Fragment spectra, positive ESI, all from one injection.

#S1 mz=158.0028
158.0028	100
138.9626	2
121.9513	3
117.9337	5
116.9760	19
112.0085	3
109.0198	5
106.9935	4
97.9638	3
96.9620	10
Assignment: Reads as inorganic or metal-containing ion. Estimated probability 0.65. It comes off at 0.3 min.

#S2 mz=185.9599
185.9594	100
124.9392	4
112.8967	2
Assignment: Reads as inorganic or metal-containing ion. Estimated probability 0.80. It comes off at 1.2 min.

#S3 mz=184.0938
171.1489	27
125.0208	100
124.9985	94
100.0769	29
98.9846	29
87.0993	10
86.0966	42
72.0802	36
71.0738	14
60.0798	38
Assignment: C7H15NNaO3+; most likely C7H15NO3 as [M+Na]+. No structure assigned. This ion alone may not settle the call. Estimated probability 0.77. It comes off at 1.3 min.
Assigned peaks: m/z 125.0208 C4H6NaO3+ loss of C3H9N; m/z 86.0966 C5H12N+ loss of C2H3NaO3; m/z 72.0802 C4H10N+; m/z 60.0798 C3H10N+

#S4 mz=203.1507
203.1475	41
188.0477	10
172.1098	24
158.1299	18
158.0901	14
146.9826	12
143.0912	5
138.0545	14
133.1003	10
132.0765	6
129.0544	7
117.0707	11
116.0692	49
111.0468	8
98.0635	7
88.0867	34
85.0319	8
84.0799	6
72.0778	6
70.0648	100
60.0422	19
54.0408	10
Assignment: Best ion formula, uncertain: C8H19N4O2+. This spectrum alone may not be enough to confirm it. Estimated probability 0.76. It comes off at 1.4 min.
Ranked candidates for C8H18N4O2 [M+H]+: Symmetric dimethylarginine, CN=C(NC)NCCCC(N)C(=O)O: 0.37; N,N-dimethylarginine, [H]N=C(NCCCC(N)C(=O)O)N(C)C: 0.09; none of these: 0.54
Assigned peaks: m/z 132.0765 C4H10N3O2+ loss of C4H9N; m/z 88.0867 C3H10N3+; m/z 84.0799 C5H10N+; m/z 70.0648 C4H8N+

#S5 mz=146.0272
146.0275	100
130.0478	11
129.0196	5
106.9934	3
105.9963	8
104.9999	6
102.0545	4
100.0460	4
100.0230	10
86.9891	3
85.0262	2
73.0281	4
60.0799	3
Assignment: The ion is C5H8NO2S+. May be an in-source fragment. It comes off at 1.5 min.

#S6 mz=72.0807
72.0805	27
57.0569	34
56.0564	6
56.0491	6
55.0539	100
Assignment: C4H10N+; most likely C4H9N as [M+H]+. No structure assigned. Estimated probability 0.90. It comes off at 1.5 min.
Ranked candidates for C4H9N [M+H]+: Pyrrolidine, C1CCNC1: 0.32; cyclopropyl(methanidyl)azanium, [CH2-][NH2+]C1CC1: 0.06; methanidyl(prop-2-enyl)azanium, C=CC[NH2+][CH2-]: 0.05; 1-methanidylazetidin-1-ium, [CH2-][NH+]1CCC1: 0.05; N-methylprop-1-en-2-amine, C=C(C)NC: 0.04; none of these: 0.48
Assigned peaks: m/z 72.0805 precursor; m/z 56.0491 C3H6N+ loss of CH4; m/z 55.0539 C4H7+ loss of NH3

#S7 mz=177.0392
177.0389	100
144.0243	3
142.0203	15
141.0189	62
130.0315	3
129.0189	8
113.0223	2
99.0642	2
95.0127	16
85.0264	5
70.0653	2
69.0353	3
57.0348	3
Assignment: Best ion formula, uncertain: C6H9O6+. This spectrum alone may not be enough to confirm it. Estimated probability 0.53. It comes off at 1.5 min.
Ranked candidates for C6H8O6 [M+H]+: Ascorbic acid, O=C1OC(C(O)CO)C(O)=C1O: 0.27; 3,4,5-trihydroxy-2-(hydroxymethyl)-2,3-dihydropyran-6-one, O=C1OC(CO)C(O)C(O)=C1O: 0.06; none of these: 0.67
Assigned peaks: m/z 177.0389 precursor; m/z 141.0189 C6H5O4+ loss of 2 H2O; m/z 129.0189 C5H5O4+ loss of CH4O2; m/z 95.0127 C5H3O2+ loss of CH6O4

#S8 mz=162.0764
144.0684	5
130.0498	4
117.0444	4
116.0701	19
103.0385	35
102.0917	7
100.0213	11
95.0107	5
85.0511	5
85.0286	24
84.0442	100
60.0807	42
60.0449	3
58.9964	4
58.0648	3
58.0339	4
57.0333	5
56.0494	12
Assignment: [M+H]+ of C6H11NO4; best candidate, uncertain: Glutamic acid gamma methyl ester, COC(=O)CCC(N)C(=O)O. Estimated probability 0.67. It comes off at 1.6 min.
Ranked candidates for C6H11NO4 [M+H]+: Glutamic acid gamma methyl ester, COC(=O)CCC(N)C(=O)O: 0.67; methyl glutamate, COC(=O)C(N)CCC(=O)O: 0.03; none of these: 0.30
Assigned peaks: m/z 130.0498 C5H8NO3+ loss of CH4O; m/z 116.0701 C5H10NO2+ loss of CH2O2; m/z 103.0385 C4H7O3+ loss of C2H5NO; m/z 85.0286 C4H5O2+ loss of C2H7NO2; m/z 84.0442 C4H6NO+ loss of C2H6O3; m/z 60.0807 C3H10N+; m/z 57.0333 C3H5O+; m/z 56.0494 C3H6N+

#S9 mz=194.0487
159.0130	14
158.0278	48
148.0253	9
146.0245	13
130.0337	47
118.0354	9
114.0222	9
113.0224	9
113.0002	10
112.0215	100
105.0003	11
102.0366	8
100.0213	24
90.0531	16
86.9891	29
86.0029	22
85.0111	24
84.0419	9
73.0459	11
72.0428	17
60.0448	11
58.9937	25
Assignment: C6H12NO4S+; most likely C6H11NO4S as [M+H]+. No structure assigned. Estimated probability 0.88. It comes off at 1.6 min.
Ranked candidates for C6H11NO4S [M+H]+: 2-(1,2-dihydroxyethyl)-1,3-thiazolidine-4-carboxylic acid, O=C(O)C1CSC(C(O)CO)N1: 0.15; O=C(O)C1CSC(O)C(CO)N1 (in silico): 0.03; none of these: 0.82
Assigned peaks: m/z 158.0278 C6H8NO2S+ loss of 2 H2O; m/z 112.0215 C5H6NS+ loss of CH6O4; m/z 105.0003 C3H5O2S+ loss of C3H7NO2; m/z 102.0366 C4H8NS+ loss of C2H4O4; m/z 100.0213 C4H6NS+ loss of C2H6O4; m/z 86.9891 C3H3OS+; m/z 85.0111 C4H5S+; m/z 60.0448 C2H6NO+

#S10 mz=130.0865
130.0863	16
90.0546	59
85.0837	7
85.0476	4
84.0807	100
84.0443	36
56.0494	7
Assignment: [M+H]+ of C6H11NO2; best candidate, uncertain: Pipecolic acid, O=C(O)C1CCCCN1. Estimated probability 0.67. It comes off at 1.6 min.
Ranked candidates for C6H11NO2 [M+H]+: Pipecolic acid, O=C(O)C1CCCCN1: 0.67; none of these: 0.33
Assigned peaks: m/z 130.0863 precursor; m/z 90.0546 C3H8NO2+ loss of C3H4; m/z 84.0807 C5H10N+ loss of CH2O2; m/z 84.0443 C4H6NO+ loss of C2H6O; m/z 56.0494 C3H6N+ loss of C3H6O2

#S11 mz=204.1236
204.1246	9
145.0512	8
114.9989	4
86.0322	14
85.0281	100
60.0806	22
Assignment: Best ion formula, uncertain: C9H18NO4+. This spectrum alone may not be enough to confirm it. Estimated probability 0.62. It comes off at 1.8 min.
Assigned peaks: m/z 204.1246 precursor; m/z 85.0281 C4H5O2+; m/z 60.0806 C3H10N+

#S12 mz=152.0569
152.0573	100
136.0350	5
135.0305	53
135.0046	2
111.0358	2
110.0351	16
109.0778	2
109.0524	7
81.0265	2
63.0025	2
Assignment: Best ion formula, uncertain: C5H6N5O+. This spectrum alone may not be enough to confirm it. Estimated probability 0.70. It comes off at 1.9 min.
Assigned peaks: m/z 152.0573 precursor; m/z 135.0305 C5H3N4O+ loss of NH3; m/z 110.0351 C4H4N3O+ loss of CH2N2

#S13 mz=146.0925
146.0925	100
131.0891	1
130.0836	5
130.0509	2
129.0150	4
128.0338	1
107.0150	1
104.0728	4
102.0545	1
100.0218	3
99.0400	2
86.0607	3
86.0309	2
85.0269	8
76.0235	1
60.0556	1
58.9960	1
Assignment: The ion is C5H12N3O2+. A better scan would help confirm this. It comes off at 1.9 min.

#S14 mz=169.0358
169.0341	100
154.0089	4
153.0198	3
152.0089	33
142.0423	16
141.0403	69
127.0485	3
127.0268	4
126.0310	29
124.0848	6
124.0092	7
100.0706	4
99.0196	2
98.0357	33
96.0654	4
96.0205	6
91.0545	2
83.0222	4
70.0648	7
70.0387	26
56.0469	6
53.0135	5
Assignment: [M+H]+ of C5H4N4O3, probably Uric acid, O=c1[nH]c(=O)c2[nH]c(O)nc2[nH]1. A better scan would help confirm this. Estimated probability 0.83. It comes off at 2.1 min.
Ranked candidates for C5H4N4O3 [M+H]+: Uric acid, O=c1[nH]c(=O)c2[nH]c(O)nc2[nH]1: 0.83; 2,4-dihydro-1H-pyrazolo[4,3-d]pyrimidine-3,5,7-trione, O=c1[nH]c(=O)c2[nH][nH]c(=O)c2[nH]1: 0.03; none of these: 0.14
Assigned peaks: m/z 169.0341 precursor; m/z 141.0403 C4H5N4O2+ loss of CO; m/z 98.0357 C3H4N3O+ loss of C2HNO2; m/z 53.0135 C2HN2+

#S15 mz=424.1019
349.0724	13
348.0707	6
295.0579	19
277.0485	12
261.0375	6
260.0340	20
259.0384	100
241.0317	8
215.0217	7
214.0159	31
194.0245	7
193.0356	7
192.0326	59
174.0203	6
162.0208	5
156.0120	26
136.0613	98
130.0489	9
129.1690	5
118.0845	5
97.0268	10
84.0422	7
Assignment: Losses from the precursor: C5H7NO3 to 295.0579. By mass alone: 130.0489 C5H8NO3+. It comes off at 2.1 min.

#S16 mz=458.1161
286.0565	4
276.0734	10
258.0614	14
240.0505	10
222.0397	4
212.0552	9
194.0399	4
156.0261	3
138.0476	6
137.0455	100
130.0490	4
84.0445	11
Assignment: C16H20N5O11+; most likely C16H19N5O11 as [M+H]+. No structure assigned. Estimated probability 0.77. It comes off at 2.3 min.
Assigned peaks: m/z 276.0734 C11H10N5O4+; m/z 137.0455 C5H5N4O+; m/z 130.0490 C5H8NO3+; m/z 84.0445 C4H6NO+

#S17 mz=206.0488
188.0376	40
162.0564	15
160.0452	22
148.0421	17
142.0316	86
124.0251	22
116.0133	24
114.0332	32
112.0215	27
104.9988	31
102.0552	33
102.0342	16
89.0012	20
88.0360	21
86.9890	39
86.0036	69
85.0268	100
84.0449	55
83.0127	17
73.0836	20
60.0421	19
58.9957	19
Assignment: Best ion formula, uncertain: C7H12NO4S+. A better scan would help confirm this. It comes off at 2.3 min.

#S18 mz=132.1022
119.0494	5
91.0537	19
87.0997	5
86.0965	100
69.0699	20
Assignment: [M+H]+ of C6H13NO2; a weak lead is Leucine, CC(C)CC(N)C(=O)O or something close to it. Estimated probability 0.59. It comes off at 2.5 min.
Ranked candidates for C6H13NO2 [M+H]+: Leucine, CC(C)CC(N)C(=O)O: 0.59; Isoleucine, CCC(C)C(N)C(=O)O: 0.05; none of these: 0.36
Assigned peaks: m/z 86.0965 C5H12N+ loss of CH2O2; m/z 69.0699 C5H9+ loss of CH5NO2

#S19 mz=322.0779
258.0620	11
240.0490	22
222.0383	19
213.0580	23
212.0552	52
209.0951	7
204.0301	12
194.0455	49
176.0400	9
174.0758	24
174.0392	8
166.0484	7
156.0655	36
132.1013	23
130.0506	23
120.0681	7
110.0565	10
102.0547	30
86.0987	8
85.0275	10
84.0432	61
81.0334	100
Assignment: Best ion formula, uncertain: C11H16NO10+. This spectrum alone may not be enough to confirm it. Estimated probability 0.55. It comes off at 3.2 min.
Assigned peaks: m/z 258.0620 C10H12NO7+ loss of CH2O2 + H2O; m/z 240.0490 C10H10NO6+ loss of CH6O4; m/z 222.0383 C10H8NO5+; m/z 212.0552 C9H10NO5+; m/z 204.0301 C10H6NO4+; m/z 194.0455 C9H8NO4+; m/z 174.0758 C7H12NO4+; m/z 174.0392 C6H8NO5+; m/z 156.0655 C7H10NO3+; m/z 130.0506 C5H8NO3+; m/z 102.0547 C4H8NO2+; m/z 85.0275 C4H5O2+; m/z 81.0334 C5H5O+

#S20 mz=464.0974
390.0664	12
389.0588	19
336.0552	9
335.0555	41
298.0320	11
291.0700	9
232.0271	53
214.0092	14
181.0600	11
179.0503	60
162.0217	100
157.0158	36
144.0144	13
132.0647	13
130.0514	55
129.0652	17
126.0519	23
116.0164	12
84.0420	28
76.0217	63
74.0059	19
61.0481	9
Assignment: By mass alone: 132.0647 C5H10NO3+, 129.0652 C5H9N2O2+. It comes off at 3.6 min.

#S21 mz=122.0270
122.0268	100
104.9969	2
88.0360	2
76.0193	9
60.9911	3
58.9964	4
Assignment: The ion is C3H8NO2S+. It comes off at 3.8 min.

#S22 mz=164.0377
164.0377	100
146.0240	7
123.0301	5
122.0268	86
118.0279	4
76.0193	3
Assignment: Best ion formula, uncertain: C5H10NO3S+. This spectrum alone may not be enough to confirm it. Estimated probability 0.54. It comes off at 3.9 min.
Ranked candidates for C5H9NO3S [M+H]+: N-acetyl-l-cysteine, CC(=O)NC(CS)C(=O)O: 0.34; none of these: 0.66
Assigned peaks: m/z 164.0377 precursor; m/z 122.0268 C3H8NO2S+ loss of C2H2O

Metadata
MS platform: 6545 Q-TOF LC/MS
Run details: run type: pooled QC
Data set: Metabolomics Workbench ST001610 - GNPS Control (DMSO 0.1%; v/v) and 10 uM DRB18 treated A549 lung cancer cells in vitro for 48 hours
